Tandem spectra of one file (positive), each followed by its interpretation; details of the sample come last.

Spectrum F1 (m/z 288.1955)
288.195=1000 = C18H26NO2+ (precursor)
175.063=355
176.068=64
188.070=59 = C11H10NO2+
286.184=48
186.056=39
147.065=37
187.058=24
189.077=21
159.068=20
202.084=19
Result: Ion formula C18H26NO2+; adduct and structure open. This scan alone may not settle the call. Retention 9.2 min.

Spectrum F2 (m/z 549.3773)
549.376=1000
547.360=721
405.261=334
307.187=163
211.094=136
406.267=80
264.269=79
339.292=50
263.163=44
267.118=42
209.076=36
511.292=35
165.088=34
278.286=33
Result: Ion formula probably C32H53O7+. Retention 9.2 min.

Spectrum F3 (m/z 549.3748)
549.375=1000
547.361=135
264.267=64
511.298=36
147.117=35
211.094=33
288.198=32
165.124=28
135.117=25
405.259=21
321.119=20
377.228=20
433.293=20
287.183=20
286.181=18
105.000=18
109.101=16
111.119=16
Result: Ion formula probably C32H53O7+. This scan alone may not settle the call. Retention 9.3 min.

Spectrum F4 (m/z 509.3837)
509.384=1000 = C30H53O6+ (precursor)
171.100=998 = C9H15O3+
125.096=825 = C8H13O+
338.304=586
258.168=505
107.085=386 = C8H11+
97.101=352 = C7H13+
227.126=225 = C12H19O4+
507.368=156
259.173=153
266.286=144
83.086=138 = C6H11+
81.070=134 = C6H9+
240.160=130
108.091=125
135.118=125
121.102=124 = C9H13+
135.079=113 = C9H11O+
Result: Ion formula probably C30H53O6+. Another ion of the same compound would help confirm this. Retention 9.3 min.

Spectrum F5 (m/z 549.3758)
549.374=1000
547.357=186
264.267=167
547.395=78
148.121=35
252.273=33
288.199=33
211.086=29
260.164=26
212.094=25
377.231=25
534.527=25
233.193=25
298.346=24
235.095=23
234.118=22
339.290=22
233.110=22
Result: Ion formula probably C32H53O7+. This scan alone may not settle the call. Retention 9.3 min.

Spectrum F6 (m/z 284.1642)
186.055=1000 = C11H8NO2+
175.063=648
284.165=561 = C18H22NO2+ (precursor)
174.055=431 = C10H8NO2+
146.060=371 = C9H8NO+
199.063=283
188.070=256 = C11H10NO2+
200.067=189
202.086=147 = C12H12NO2+
227.090=91
147.055=85
187.060=81
226.090=76
212.072=58 = C13H10NO2+
83.082=56
158.059=56 = C10H8NO+
201.070=56
185.089=55
Result: Ion formula probably C18H22NO2+. This spectrum alone may not be enough to confirm it. Retention 9.4 min.

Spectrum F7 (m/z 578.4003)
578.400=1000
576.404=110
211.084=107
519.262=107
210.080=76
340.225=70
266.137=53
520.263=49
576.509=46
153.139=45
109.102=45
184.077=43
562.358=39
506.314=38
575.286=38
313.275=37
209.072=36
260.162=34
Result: Small ions: 153.139 C9H17N2+, 109.102 C8H13+. Formula: undetermined. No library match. Retention 9.4 min.

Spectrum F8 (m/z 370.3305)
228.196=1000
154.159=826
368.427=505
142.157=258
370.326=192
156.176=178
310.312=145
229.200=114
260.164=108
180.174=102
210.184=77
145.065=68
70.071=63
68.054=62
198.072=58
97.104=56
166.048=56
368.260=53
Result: Small ions: 156.176 C10H22N+, 154.159 C10H20N+. Formula: undetermined. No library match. Retention 9.5 min.

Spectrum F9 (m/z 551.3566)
551.356=1000 = C31H51O8+ (precursor)
549.377=424
185.081=344 = C9H13O4+
167.070=227 = C9H11O3+
491.338=146 = C29H47O6+
264.269=142
139.076=139 = C8H11O2+
439.230=84 = C23H35O8+
379.211=78 = C21H31O6+
492.340=65
407.280=61 = C24H39O5+
379.247=56 = C22H35O5+
437.213=54 = C23H33O8+
298.348=47
282.279=46
186.084=44
408.277=41
183.066=39 = C9H11O4+
Result: Ion formula probably C31H51O8+. This scan alone may not settle the call. Retention 9.5 min.

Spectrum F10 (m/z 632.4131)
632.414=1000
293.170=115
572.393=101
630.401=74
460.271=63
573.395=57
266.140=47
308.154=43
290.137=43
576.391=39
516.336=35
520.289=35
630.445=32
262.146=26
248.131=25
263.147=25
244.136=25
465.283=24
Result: Neutral losses: C2H4O2 to 572.393. Formula: undetermined. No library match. Retention 9.5 min.

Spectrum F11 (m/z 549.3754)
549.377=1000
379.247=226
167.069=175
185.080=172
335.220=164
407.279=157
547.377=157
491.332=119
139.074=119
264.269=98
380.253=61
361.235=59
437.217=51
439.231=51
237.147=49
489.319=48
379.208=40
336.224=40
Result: Formula: undetermined. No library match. Retention 9.5 min.

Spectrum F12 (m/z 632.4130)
632.413=1000 = C36H58NO8+ (precursor)
572.396=198 = C34H54NO6+
293.172=142 = C17H25O4+
308.150=99 = C16H22NO5+
266.137=85 = C14H20NO4+
630.400=73
262.146=71
460.267=71 = C26H38NO6+
211.096=63 = C11H15O4+
573.396=58
518.274=56 = C28H40NO8+
216.138=48 = C14H18NO+
290.141=41 = C16H20NO4+
305.171=37
209.079=35 = C11H13O4+
520.287=35 = C28H42NO8+
267.147=35
159.117=28 = C12H15+
Result: Ion formula probably C36H58NO8+. Retention 9.5 min.

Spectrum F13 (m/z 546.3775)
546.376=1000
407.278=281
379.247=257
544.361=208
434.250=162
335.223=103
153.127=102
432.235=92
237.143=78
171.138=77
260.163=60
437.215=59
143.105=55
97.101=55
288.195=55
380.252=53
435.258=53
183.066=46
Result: Ranked ion formulas (unconfirmed): C32H52NO6+ (87% of fragment height). Under C32H52NO6+: peaks explained: 434.250 C24H36NO6+, 432.235 C24H34NO6+, 407.278 C24H39O5+, 379.247 C22H35O5+, 335.223 C20H31O4+, 288.195 C18H26NO2+, 260.163 C16H22NO2+, 183.066 C9H11O4+, 171.138 C10H19O2+, 153.127 C10H17O+, 97.101 C7H13+. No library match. Retention 9.5 min.

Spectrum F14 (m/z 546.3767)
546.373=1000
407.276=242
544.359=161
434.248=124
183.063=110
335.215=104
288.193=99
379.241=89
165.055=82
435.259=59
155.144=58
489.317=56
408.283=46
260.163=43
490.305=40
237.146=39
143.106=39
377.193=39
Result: Formula: undetermined. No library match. Retention 9.5 min.

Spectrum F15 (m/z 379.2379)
251.081=1000 = C15H11N2O2+
308.151=701
379.236=193 = C24H31N2O2+ (precursor)
252.085=177
309.155=171
321.159=135 = C20H21N2O2+
Result: Tentatively 1,4-bis(pentylamino)anthracene-9,10-dione, CCCCCNc1ccc(NCCCCC)c2c1C(=O)c1ccccc1C2=O (C24H30N2O2, [M+H]+). Retention 9.6 min.
Structure candidates for C24H30N2O2 [M+H]+, most likely first: 0.51 1,4-bis(pentylamino)anthracene-9,10-dione, CCCCCNc1ccc(NCCCCC)c2c1C(=O)c1ccccc1C2=O; 0.10 1,4-bis(3-methylbutylamino)anthracene-9,10-dione, CC(C)CCNc1ccc(NCCC(C)C)c2c1C(=O)c1ccccc1C2=O; 0.39 not listed

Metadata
Organism or sample type: Pseudomonas aeruginosa
Acquired on: impact
Strain: PAO1
Medium: Romling artificial sputum medium
Porcine gastric mucin % w/v: 0.5
Time: 72 h
Setting: static 24-well plate, 37 C
Title: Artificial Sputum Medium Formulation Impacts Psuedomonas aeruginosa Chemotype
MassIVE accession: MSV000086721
